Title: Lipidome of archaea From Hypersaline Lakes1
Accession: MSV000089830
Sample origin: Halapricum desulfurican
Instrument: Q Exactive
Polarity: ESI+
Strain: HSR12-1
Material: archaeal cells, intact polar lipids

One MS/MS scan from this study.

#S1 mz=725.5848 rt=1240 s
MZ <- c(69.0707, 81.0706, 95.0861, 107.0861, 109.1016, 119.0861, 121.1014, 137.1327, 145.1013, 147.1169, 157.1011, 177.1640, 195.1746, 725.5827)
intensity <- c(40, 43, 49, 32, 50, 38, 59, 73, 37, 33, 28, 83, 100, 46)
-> Small ions: 137.1327 C10H17+, 121.1014 C9H13+, 119.0861 C9H11+, 109.1016 C8H13+, 107.0861 C8H11+, 95.0861 C7H11+, 81.0706 C6H9+, 69.0707 C5H9+.
